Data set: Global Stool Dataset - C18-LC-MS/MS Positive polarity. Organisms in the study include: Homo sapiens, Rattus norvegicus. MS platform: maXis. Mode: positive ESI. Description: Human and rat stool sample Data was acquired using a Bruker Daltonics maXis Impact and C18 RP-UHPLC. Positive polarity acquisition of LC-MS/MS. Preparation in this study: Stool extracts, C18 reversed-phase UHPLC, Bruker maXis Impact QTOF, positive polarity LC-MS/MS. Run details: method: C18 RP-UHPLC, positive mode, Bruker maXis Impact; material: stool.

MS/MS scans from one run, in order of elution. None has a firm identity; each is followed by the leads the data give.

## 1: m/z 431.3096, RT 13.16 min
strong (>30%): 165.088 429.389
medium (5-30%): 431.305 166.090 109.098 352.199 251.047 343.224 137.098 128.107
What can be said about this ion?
By mass alone: 128.107 C7H14NO+.

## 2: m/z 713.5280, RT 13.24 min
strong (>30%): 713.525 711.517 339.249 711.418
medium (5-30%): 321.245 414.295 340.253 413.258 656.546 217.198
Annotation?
Not annotated.

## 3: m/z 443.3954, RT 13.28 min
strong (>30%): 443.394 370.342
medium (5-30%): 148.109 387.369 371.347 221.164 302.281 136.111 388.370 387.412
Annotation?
Formula candidates: C24H51N4O3+ (57% of fragment height). By mass alone: 136.111 C9H14N+.

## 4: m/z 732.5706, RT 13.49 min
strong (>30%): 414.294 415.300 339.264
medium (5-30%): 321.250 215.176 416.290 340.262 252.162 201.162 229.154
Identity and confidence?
Not annotated.

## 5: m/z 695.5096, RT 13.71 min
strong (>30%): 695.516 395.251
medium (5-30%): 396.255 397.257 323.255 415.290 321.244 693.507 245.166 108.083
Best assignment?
Not annotated.

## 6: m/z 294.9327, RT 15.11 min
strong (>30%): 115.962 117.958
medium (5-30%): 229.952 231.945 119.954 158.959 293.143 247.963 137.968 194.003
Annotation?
Reads as inorganic or metal-containing ion. Confidence 0.65.

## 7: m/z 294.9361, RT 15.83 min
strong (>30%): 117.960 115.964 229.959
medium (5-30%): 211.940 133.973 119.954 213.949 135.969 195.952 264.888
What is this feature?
Reads as inorganic or metal-containing ion. Confidence 0.65.
